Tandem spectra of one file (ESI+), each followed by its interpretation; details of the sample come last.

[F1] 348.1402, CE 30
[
70.0289 0.219 C3H4NO+
72.0808 0.862 C4H10N+
74.0236 0.059 C2H4NO2+
74.0601 0.235 C3H8NO+
84.0448 0.095 C4H6NO+
84.0813 0.097 C5H10N+
86.0969 0.139 C5H12N+
88.0395 0.095 C3H6NO2+
102.0551 0.088 C4H8NO2+
118.0862 1.000 C5H12NO2+
140.0707 0.309 C7H10NO2+
141.1021 0.047 C7H13N2O+
158.0811 0.103 C7H12NO3+
167.0822 0.053 C8H11N2O2+
173.1287 0.050 C8H17N2O2+
185.0559 0.243 C7H9N2O4+
185.0921 0.223 C8H13N2O3+
187.1078 0.348 C8H15N2O3+
195.0762 0.048 C9H11N2O3+
203.1023 0.087 C8H15N2O4+
213.0871 0.222 C9H13N2O4+
215.1035 0.047 C9H15N2O4+
215.1391 0.088 C10H19N2O3+
219.0775 0.061 C11H11N2O3+
219.1338 0.114 C9H19N2O4+
231.0618 0.226 C8H11N2O6+
231.0980 0.156 C9H15N2O5+
233.1132 0.263 C9H17N2O5+
249.0730 0.054
284.1252 0.240 C12H18N3O5+
294.1455 0.084
302.1343 0.195 C12H20N3O6+
312.1553 0.066
330.1285 0.125
330.1670 0.208
348.1390 0.468 C13H22N3O8+ (precursor)
]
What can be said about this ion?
Tentatively Asp-Asp-Val, CC(C)C(NC(=O)C(CC(=O)O)NC(=O)C(N)CC(=O)O)C(=O)O or a related isomer (C13H21N3O8, [M+H]+). The spectrum may be mixed. Observed at 3.0 min.
Structure candidates for C13H21N3O8 [M+H]+, most likely first: Asp-Asp-Val, CC(C)C(NC(=O)C(CC(=O)O)NC(=O)C(N)CC(=O)O)C(=O)O: 26%; something else: 74%

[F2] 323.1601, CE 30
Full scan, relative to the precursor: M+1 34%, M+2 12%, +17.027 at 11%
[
60.0558 0.023
70.0652 0.097 C4H8N+
72.0808 0.035
84.0452 0.025
84.0811 0.055 C5H10N+
102.0915 1.000 C5H12NO+
116.0702 0.040
136.0757 0.022
323.1622 0.337 C16H23N2O5+ (precursor)
]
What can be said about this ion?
Best ion formula, uncertain: C16H23N2O5+. Observed at 3.2 min.

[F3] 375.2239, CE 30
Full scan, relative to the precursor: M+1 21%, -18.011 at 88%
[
66.9954 0.021
70.0288 0.024
70.0651 0.095 C4H8N+
72.0807 0.043 C4H10N+
74.0604 0.026
84.0448 0.043 C4H6NO+
84.0813 1.000 C5H10N+
86.0969 0.333 C5H12N+
101.1075 0.061 C5H13N2+
116.0705 0.036
129.1023 0.437 C6H13N2O+
130.0497 0.122 C5H8NO3+
130.0864 0.049 C6H12NO2+
147.0769 0.295 C5H11N2O3+
147.1138 0.047 C6H15N2O2+
148.0603 0.028
155.1184 0.071 C8H15N2O+
157.9070 0.021
163.8508 0.021
183.1131 0.082 C9H15N2O2+
185.1658 0.026
200.1397 0.316 C9H18N3O2+
201.1232 0.150 C9H17N2O3+
226.1186 0.057 C10H16N3O3+
227.1030 0.036
228.1349 0.190 C10H18N3O3+
229.1192 0.062 C10H17N2O4+
244.1298 0.132 C10H18N3O4+
247.1290 0.046 C10H19N2O5+
261.1463 0.026
349.3526 0.025
357.2146 0.042 C16H29N4O5+
358.1535 0.028
358.1995 0.045
375.2258 0.780 C16H31N4O6+ (precursor)
]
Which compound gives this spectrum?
Tentatively Asp-Lys-Leu, CC(C)CC(NC(=O)C(CCCCN)NC(=O)C(N)CC(=O)O)C(=O)O or a related isomer (C16H30N4O6, [M+H]+). Class: Polypeptides. Observed at 3.2 min.
Structure candidates for C16H30N4O6 [M+H]+, most likely first: Asp-Lys-Leu, CC(C)CC(NC(=O)C(CCCCN)NC(=O)C(N)CC(=O)O)C(=O)O: 9%; Asp-Lys-Ile, CCC(C)C(NC(=O)C(CCCCN)NC(=O)C(N)CC(=O)O)C(=O)O: 5%; something else: 86%

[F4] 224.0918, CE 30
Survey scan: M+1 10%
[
132.0808 0.418 C9H10N+
155.9746 0.026
178.0865 1.000 C10H12NO2+
200.9724 0.049
224.0919 0.131 C11H14NO4+ (precursor)
]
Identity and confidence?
[M+H]+ of C11H13NO4; best candidate, uncertain: 2-(carboxymethylamino)-3-phenylpropanoic acid, O=C(O)CNC(Cc1ccccc1)C(=O)O. Class: Carboxylic acids and derivatives. Observed at 3.0 min.
Structure candidates for C11H13NO4 [M+H]+, most likely first: 2-(carboxymethylamino)-3-phenylpropanoic acid, O=C(O)CNC(Cc1ccccc1)C(=O)O: 52%; something else: 48%

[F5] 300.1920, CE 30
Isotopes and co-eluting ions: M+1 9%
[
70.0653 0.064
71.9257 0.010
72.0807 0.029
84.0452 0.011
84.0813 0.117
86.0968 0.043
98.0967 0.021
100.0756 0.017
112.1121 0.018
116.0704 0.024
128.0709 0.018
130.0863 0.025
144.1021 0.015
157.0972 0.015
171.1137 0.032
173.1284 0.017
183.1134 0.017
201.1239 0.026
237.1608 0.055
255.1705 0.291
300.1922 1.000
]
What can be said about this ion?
Tentative formulas, best first: C14H26N3O4+ (score 0.66, explains 83%). If right, neutral C14H25N3O4, [M+H]+. Under C14H26N3O4+: fragments: 255.1705 C13H23N2O3+, 237.1608 C13H21N2O2+, 201.1239 C9H17N2O3+, 183.1134 C9H15N2O2+, 173.1284 C8H17N2O2+, 171.1137 C8H15N2O2+, 157.0972 C7H13N2O2+, 144.1021 C7H14NO2+, 130.0863 C6H12NO2+, 128.0709 C6H10NO2+, 116.0704 C5H10NO2+, 112.1121 C7H14N+, 100.0756 C5H10NO+, 98.0967 C6H12N+, 86.0968 C5H12N+, 84.0813 C5H10N+, 72.0807 C4H10N+, 70.0653 C4H8N+. Losses from the precursor: CH3NO to 255.1705. Observed at 3.1 min.

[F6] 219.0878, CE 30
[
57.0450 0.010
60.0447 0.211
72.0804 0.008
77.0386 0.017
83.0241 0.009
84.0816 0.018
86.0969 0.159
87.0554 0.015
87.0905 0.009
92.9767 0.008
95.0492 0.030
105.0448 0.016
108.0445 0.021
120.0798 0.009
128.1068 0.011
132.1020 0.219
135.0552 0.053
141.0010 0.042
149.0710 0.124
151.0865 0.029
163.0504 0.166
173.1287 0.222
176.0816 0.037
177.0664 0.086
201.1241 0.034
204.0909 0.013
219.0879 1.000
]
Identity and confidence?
Low-mass fragments fit 151.0865 C8H11N2O+, 132.1020 C6H14NO2+, 128.1068 C7H14NO+, 108.0445 C6H6NO+, 105.0448 C6H5N2+, 95.0492 C6H7O+, 87.0554 C3H7N2O+, 77.0386 C6H5+, 60.0447 C2H6NO+. The spectrum may be mixed. Observed at 3.2 min.

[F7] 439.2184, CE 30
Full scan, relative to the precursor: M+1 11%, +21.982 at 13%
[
70.0651 0.018 C4H8N+
72.0808 0.015 C4H10N+
84.0815 0.044 C5H10N+
86.0966 0.019 C5H12N+
116.0706 0.016 C5H10NO2+
136.0764 0.012 C8H10NO+
148.0610 0.012 C5H10NO4+
155.0432 0.010
165.1020 0.020 C9H13N2O+
166.0618 0.010
180.0760 0.012 C8H10N3O2+
180.1141 0.010
213.1230 0.010
222.1242 0.010
246.0964 0.015
252.1703 0.009
264.1706 0.014 C14H22N3O2+
270.1556 0.009
274.0934 0.011
292.1014 0.012
292.2003 0.012
296.1623 0.040 C16H24O5+•
307.2132 0.009
308.1608 0.218 C15H22N3O4+
308.1989 0.017
309.1940 0.017
334.1769 0.035 C17H24N3O4+
336.1912 0.017 C17H26N3O4+
351.2026 0.269 C17H27N4O4+
352.1866 0.022 C17H26N3O5+
355.1965 0.015
380.1818 0.013 C18H26N3O6+
393.2125 0.089 C19H29N4O5+
397.2071 0.101
421.2094 0.038 C20H29N4O6+
439.2198 1.000 C20H31N4O7+ (precursor)
]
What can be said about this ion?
Likely formula C20H30N4O7 ([M+H]+, ion C20H31N4O7+). Observed at 3.1 min.

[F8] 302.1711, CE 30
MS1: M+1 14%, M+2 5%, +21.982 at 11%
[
55.0545 0.028
60.0445 0.132 C2H6NO+
70.0652 1.000 C4H8N+
72.0808 0.484 C4H10N+
74.0598 0.023
84.0447 0.043 C4H6NO+
84.0814 0.082 C5H10N+
86.0970 0.095 C5H12N+
116.0703 0.039
118.0862 0.070 C5H12NO2+
129.1021 0.022
130.0857 0.023
136.0758 0.029
157.0973 0.520 C7H13N2O2+
158.0926 0.023
159.0778 0.026
169.1341 0.030
175.1189 0.050
185.0551 0.031
185.0923 0.535 C8H13N2O3+
215.1391 0.833 C10H19N2O3+
243.1705 0.036
284.1600 0.064 C13H22N3O4+
285.0534 0.033
302.1710 0.754 C13H24N3O5+ (precursor)
]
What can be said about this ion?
Likely Ser-Pro-Val, CC(C)C(NC(=O)C1CCCN1C(=O)C(N)CO)C(=O)O or a close isomer (C13H23N3O5, [M+H]+). Class: Carboxylic acids and derivatives. Observed at 3.2 min.
Structure candidates for C13H23N3O5 [M+H]+, most likely first: Ser-Pro-Val, CC(C)C(NC(=O)C1CCCN1C(=O)C(N)CO)C(=O)O: 72%; something else: 28%

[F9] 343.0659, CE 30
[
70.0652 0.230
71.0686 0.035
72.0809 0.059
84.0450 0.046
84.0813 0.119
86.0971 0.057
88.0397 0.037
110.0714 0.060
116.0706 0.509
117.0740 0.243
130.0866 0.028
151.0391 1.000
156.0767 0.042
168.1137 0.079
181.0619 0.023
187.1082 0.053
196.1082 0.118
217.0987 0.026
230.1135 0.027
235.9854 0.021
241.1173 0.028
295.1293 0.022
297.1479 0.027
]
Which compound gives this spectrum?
Low-mass fragments fit 116.0706 C5H10NO2+, 110.0714 C5H8N3+, 84.0813 C5H10N+, 72.0809 C4H10N+, 70.0652 C4H8N+. Possible markers: 70.0652 (proline immonium). The spectrum may be mixed. Observed at 3.2 min.

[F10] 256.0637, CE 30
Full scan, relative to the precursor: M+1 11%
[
70.0654 0.042 C4H8N+
74.0600 0.022
84.0812 0.055 C5H10N+
86.0968 0.026
108.0805 0.028
118.0652 0.097 C8H8N+
120.0809 0.185 C8H10N+
124.0392 0.027
126.0551 0.038
134.0604 0.042 C8H8NO+
136.0759 0.304 C8H10NO+
146.0600 0.091 C9H8NO+
148.0760 0.109 C9H10NO+
149.0269 0.050 C5H9O3S+
164.0708 0.281 C9H10NO2+
174.0549 0.037
192.0656 1.000 C10H10NO3+
210.1127 0.031
228.0701 0.025
256.0637 0.422 C11H14NO4S+ (precursor)
]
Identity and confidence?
Best ion formula, uncertain: C11H14NO4S+. This spectrum alone may not be enough to confirm it. Observed at 3.0 min.

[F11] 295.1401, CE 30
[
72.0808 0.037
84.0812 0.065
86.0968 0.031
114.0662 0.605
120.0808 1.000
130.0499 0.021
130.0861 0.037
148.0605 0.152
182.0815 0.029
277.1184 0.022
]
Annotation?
Tentative formulas, best first: C13H19N4O4+ (score 0.63, explains 94%). If right, neutral C13H18N4O4, [M+H]+. Under C13H19N4O4+: fragment formulas: 148.0605 C5H10NO4+, 120.0808 C8H10N+, 114.0662 C4H8N3O+, 84.0812 C5H10N+. The spectrum may be mixed. Observed at 3.2 min.

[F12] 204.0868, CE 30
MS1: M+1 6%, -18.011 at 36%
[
71.0492 0.241 C4H7O+ (*C(=O)CCC)
74.0237 0.138 C2H4NO2+
84.0815 0.034
88.0397 0.392 C3H6NO2+
116.0341 0.211 C4H6NO3+
134.0448 1.000 C4H8NO4+ (*NC(CC(=O)O)C(=O)O)
144.0666 0.020
158.1178 0.219
180.9551 0.023
186.0764 0.057 C8H12NO4+
]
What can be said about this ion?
[M+H]+ of C8H13NO5, probably 2-(butanoylamino)butanedioic acid, CCCC(=O)NC(CC(=O)O)C(=O)O. Observed at 3.1 min.
Structure candidates for C8H13NO5 [M+H]+, most likely first: 2-(butanoylamino)butanedioic acid, CCCC(=O)NC(CC(=O)O)C(=O)O: 75%; something else: 25%

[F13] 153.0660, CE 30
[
67.9463 0.040
79.0545 0.042 C6H7+
93.0702 0.040
95.0489 0.033
107.0860 0.039
111.0443 0.040
111.0550 0.194 C5H7N2O+
112.0065 0.031
121.0400 0.160 C6H5N2O+
125.0601 0.057
130.0172 0.087
135.0811 0.032
139.0505 1.000 C6H7N2O2+
142.9784 0.031
153.0663 0.102 C7H9N2O2+ (precursor)
]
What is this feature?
[M+H]+ of C7H8N2O2; best candidate, uncertain: methyl 5-aminopyridine-2-carboxylate, COC(=O)c1ccc(N)cn1. Class: Pyridines and derivatives. Observed at 3.1 min.
Structure candidates for C7H8N2O2 [M+H]+, most likely first: methyl 5-aminopyridine-2-carboxylate, COC(=O)c1ccc(N)cn1: 54%; something else: 46%

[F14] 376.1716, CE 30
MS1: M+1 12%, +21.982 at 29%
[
55.0547 0.039
58.0871 0.034
70.0653 0.075 C4H8N+
72.0808 0.533 C4H10N+
84.0449 0.474 C4H6NO+
84.0812 0.128 C5H10N+
86.0968 0.253 C5H12N+
87.1002 0.046
102.0552 0.265 C4H8NO2+
118.0863 1.000 C5H12NO2+
129.0662 0.083 C5H9N2O2+
130.0502 0.061 C5H8NO3+
147.0769 0.095 C5H11N2O3+
148.0610 0.069 C5H10NO4+
167.0817 0.131 C8H11N2O2+
168.0662 0.045 C8H10NO3+
183.1136 0.148 C9H15N2O2+
195.0767 0.181 C9H11N2O3+
196.0607 0.033
201.1236 0.218 C9H17N2O3+
202.1260 0.041
212.1301 0.035
213.0867 0.163 C9H13N2O4+
214.1072 0.154 C10H16NO4+
215.1401 0.071 C10H19N2O3+
229.1192 0.217 C10H17N2O4+
231.0979 0.240 C9H15N2O5+
241.0821 0.505 C10H13N2O5+
243.1341 0.124 C11H19N2O4+
245.0776 0.078 C9H13N2O6+
247.1309 0.033
255.1338 0.031
259.0920 0.229 C10H15N2O6+
312.1585 0.032
340.1489 0.132
358.1599 0.179
]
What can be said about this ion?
Tentatively Glu-Glu-Val, CC(C)C(NC(=O)C(CCC(=O)O)NC(=O)C(N)CCC(=O)O)C(=O)O or a related isomer (C15H25N3O8, [M+H]+). Observed at 3.1 min.
Structure candidates for C15H25N3O8 [M+H]+, most likely first: Glu-Glu-Val, CC(C)C(NC(=O)C(CCC(=O)O)NC(=O)C(N)CCC(=O)O)C(=O)O: 56%; something else: 44%

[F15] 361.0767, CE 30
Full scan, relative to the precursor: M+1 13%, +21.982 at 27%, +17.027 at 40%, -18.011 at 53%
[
70.0652 0.074
72.0808 0.032
84.0811 0.040
86.0969 0.045
129.1023 0.020
151.0391 1.000 C8H7O3+
201.1235 0.047
229.1187 0.030
]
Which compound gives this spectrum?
Best ion formula, uncertain: C14H17O11+. Observed at 3.2 min.

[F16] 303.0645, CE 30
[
70.0288 0.070 C3H4NO+
70.0654 0.135 C4H8N+
72.0809 0.084 C4H10N+
76.0394 0.073 C2H6NO2+
84.0449 0.060 C4H6NO+
84.0814 0.216 C5H10N+
86.0969 0.476 C5H12N+
87.0560 0.061 C3H7N2O+
88.0399 0.057 C3H6NO2+
110.0715 0.107
116.0704 0.191 C5H10NO2+
129.1025 0.058
130.0865 0.064 C6H12NO2+
140.0168 0.193 C6H6NOS+
143.1180 0.188
155.1187 0.066 C8H15N2O+
158.0275 0.107 C6H8NO2S+
171.1139 0.107 C8H15N2O2+
183.1132 0.115 C9H15N2O2+
185.0380 0.801 C7H9N2O2S+
186.0220 0.521 C7H8NO3S+
189.1245 0.054
199.1083 0.089 C9H15N2O3+
200.0376 0.094 C8H10NO3S+
200.1395 0.552
214.0169 0.117 C8H8NO4S+
228.1350 0.306
239.0493 0.092 C10H11N2O3S+
243.0441 0.092 C9H11N2O4S+
257.0587 0.528 C10H13N2O4S+
269.1143 0.082
271.1281 0.061
285.0542 1.000 C11H13N2O5S+
285.0857 0.058
286.1428 0.060
303.0650 0.390 C11H15N2O6S+ (precursor)
]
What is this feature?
Likely formula C11H14N2O6S ([M+H]+, ion C11H15N2O6S+). The spectrum may be mixed. Observed at 3.1 min.

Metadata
Mass spectrometer: Thermo Q Exactive Orbitrap
Sample metadata: run type: pooled QC; material: Feces; chromatography: Reversed phase; Thermo Hypersil GOLD aQ (100 x 2.1mm,1.9um)
Dataset: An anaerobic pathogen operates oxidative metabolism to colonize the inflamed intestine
